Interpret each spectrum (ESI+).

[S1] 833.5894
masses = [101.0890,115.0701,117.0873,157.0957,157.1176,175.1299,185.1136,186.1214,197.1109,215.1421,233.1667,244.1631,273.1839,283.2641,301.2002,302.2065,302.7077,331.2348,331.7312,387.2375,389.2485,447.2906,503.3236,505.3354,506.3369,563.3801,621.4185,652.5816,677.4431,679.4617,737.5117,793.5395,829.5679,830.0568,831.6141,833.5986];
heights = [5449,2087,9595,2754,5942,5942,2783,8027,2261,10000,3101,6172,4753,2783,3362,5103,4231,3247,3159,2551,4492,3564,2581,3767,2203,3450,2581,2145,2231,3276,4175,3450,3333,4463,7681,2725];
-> Ion formula probably C48H83NO8P+. The selected precursor is its M+1 isotope peak. It comes off at 387 s.

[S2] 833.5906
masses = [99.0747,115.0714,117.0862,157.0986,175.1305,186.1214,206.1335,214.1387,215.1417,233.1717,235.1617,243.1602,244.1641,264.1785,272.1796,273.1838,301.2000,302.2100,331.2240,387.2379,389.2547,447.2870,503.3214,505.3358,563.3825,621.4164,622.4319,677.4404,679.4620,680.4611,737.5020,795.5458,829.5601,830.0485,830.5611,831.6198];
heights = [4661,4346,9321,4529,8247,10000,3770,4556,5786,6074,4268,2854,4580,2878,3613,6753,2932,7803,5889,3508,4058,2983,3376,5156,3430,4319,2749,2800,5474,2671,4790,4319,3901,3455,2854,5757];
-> Ion formula probably C48H83NO8P+. The selected precursor is its M+1 isotope peak. Confidence 0.67. It comes off at 388 s.

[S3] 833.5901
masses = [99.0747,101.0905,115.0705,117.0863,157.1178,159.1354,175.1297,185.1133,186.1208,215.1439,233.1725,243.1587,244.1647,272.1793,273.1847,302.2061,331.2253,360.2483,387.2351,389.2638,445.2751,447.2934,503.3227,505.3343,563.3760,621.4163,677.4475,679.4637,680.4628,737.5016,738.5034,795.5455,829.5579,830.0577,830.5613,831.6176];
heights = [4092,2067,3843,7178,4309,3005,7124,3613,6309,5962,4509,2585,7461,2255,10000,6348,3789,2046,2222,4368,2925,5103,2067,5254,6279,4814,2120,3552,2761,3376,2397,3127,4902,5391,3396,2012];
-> Ion formula probably C48H83NO8P+. The selected precursor is its M+1 isotope peak. It comes off at 390 s.

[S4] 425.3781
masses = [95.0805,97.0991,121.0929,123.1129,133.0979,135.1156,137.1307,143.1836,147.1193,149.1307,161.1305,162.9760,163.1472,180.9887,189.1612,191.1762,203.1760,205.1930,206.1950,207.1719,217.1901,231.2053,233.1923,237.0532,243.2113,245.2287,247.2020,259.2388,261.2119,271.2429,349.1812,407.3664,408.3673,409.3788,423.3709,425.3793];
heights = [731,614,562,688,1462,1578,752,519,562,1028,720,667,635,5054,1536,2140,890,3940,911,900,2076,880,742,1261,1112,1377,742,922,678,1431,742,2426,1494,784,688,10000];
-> Composition C30H49O+; not identified further. It comes off at 390 s.

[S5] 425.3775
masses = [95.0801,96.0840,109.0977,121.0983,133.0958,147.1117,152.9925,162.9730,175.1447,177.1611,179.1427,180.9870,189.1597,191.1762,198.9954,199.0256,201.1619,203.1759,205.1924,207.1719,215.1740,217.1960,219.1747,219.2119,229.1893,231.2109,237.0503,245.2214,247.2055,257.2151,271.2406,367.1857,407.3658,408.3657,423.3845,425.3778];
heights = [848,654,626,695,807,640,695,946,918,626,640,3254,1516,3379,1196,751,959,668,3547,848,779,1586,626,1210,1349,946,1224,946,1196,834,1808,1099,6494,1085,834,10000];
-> Composition C30H49O+; not identified further. It comes off at 390 s.

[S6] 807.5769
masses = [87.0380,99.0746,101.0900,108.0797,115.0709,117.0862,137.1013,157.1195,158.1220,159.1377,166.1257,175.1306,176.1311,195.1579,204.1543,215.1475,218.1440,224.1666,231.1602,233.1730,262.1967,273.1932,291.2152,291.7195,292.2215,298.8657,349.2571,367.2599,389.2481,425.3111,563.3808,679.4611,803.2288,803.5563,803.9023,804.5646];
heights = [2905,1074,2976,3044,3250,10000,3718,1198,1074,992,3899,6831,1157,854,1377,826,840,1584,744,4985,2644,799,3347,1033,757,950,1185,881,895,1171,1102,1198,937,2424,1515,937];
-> Ion formula probably C46H81NO8P+. The selected precursor is its M+1 isotope peak. It comes off at 391 s.

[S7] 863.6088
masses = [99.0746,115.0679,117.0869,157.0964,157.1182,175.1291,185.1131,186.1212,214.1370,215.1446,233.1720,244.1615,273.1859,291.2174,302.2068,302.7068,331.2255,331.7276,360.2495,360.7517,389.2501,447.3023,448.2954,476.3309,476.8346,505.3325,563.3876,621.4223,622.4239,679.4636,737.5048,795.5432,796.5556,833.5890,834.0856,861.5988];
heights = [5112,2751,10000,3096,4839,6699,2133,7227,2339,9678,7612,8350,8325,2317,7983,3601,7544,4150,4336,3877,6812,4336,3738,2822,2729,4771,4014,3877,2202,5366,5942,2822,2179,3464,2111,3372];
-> Precursor loses CH2O to 833.5890, C5H8 to 795.5432. Formula: undetermined. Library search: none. It comes off at 393 s.

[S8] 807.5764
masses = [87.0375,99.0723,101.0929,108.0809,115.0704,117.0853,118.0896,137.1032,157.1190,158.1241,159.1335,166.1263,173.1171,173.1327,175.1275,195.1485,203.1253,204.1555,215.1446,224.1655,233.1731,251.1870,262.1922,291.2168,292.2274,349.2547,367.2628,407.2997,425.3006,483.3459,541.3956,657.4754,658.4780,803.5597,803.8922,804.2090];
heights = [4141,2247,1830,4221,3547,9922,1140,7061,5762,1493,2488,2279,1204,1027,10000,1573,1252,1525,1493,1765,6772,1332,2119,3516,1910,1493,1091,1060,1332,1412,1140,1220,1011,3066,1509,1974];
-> Ion formula probably C46H81NO8P+. The selected precursor is its M+1 isotope peak. It comes off at 393 s.

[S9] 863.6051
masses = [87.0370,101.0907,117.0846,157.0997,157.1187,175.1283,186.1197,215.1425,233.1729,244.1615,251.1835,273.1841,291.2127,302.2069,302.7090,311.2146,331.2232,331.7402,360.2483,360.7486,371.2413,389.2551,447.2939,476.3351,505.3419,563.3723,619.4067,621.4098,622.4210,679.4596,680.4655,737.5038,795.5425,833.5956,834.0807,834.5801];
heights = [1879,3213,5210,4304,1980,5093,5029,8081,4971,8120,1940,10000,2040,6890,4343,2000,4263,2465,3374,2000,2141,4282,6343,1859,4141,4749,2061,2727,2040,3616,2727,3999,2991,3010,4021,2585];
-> Precursor loses CH2O to 833.5956, C5H8 to 795.5425. Formula: undetermined. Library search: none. It comes off at 394 s.

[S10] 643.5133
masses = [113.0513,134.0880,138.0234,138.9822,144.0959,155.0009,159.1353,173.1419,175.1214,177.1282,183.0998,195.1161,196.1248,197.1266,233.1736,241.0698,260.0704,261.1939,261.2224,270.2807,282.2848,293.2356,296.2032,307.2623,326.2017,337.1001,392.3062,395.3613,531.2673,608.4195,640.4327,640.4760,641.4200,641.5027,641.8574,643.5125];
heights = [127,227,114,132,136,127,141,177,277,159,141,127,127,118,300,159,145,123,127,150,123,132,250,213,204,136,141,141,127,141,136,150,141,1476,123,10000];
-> Ion formula probably C36H69N2O7+. The selected precursor is its M+2 isotope peak. Confidence 0.55. It comes off at 396 s.

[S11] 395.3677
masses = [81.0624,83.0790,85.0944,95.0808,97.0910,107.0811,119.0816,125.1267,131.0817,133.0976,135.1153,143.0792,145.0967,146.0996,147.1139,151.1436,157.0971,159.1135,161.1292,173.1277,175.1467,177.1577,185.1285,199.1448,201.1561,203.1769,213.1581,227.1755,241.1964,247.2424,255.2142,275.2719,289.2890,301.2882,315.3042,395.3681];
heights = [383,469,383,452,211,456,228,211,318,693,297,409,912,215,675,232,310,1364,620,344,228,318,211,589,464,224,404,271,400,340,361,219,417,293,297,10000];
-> Ion formula probably C29H47+. A better scan would help confirm this. It comes off at 402 s.

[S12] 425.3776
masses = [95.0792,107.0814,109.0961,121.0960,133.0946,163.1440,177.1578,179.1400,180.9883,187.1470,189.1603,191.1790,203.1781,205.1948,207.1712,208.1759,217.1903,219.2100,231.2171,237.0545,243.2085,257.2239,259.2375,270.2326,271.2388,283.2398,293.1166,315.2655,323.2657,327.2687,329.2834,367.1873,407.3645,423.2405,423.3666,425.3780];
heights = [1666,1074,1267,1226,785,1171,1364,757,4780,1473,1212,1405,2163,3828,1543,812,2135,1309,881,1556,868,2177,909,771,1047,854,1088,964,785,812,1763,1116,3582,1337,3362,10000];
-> Composition C30H49O+; not identified further. It comes off at 402 s.

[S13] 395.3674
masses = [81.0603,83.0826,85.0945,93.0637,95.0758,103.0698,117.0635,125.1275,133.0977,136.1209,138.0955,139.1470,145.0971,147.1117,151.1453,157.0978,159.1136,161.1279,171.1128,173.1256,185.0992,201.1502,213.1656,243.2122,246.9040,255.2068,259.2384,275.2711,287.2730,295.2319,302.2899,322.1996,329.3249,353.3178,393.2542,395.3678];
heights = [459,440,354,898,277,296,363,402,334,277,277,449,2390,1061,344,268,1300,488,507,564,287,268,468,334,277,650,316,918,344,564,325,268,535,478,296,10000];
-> Ion formula probably C29H47+. It comes off at 403 s.

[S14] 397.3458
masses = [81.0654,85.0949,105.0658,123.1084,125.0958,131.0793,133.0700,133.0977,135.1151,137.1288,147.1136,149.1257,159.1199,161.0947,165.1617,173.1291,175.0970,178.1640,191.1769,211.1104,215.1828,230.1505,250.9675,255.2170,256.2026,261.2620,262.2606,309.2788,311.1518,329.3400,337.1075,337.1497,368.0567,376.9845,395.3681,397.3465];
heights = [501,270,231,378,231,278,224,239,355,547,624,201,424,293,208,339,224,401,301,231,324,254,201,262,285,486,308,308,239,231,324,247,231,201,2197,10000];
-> Ion formula probably C28H45O+. A better scan would help confirm this. It comes off at 405 s.

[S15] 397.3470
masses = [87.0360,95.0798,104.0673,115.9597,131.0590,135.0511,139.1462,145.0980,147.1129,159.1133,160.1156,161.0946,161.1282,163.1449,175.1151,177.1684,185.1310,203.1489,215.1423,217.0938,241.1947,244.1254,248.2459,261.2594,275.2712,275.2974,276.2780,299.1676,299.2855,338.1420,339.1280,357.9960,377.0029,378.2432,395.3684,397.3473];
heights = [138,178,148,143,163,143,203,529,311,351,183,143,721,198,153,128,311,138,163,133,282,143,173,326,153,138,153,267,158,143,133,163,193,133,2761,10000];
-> Ion formula probably C28H45O+. A better scan would help confirm this. It comes off at 407 s.

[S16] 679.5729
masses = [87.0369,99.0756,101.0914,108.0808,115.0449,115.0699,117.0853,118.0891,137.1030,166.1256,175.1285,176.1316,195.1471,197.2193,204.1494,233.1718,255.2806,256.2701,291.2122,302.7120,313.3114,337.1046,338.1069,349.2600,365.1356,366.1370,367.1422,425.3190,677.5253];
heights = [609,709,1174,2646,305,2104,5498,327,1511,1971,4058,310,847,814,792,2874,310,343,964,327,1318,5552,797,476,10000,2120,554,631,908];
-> Ion formula probably C38H79O9+. It comes off at 407 s.

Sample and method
Species: Homo sapiens
Instrument: maXis
Clinical group: healthy
Material: skin
Title: DrugMetabolism
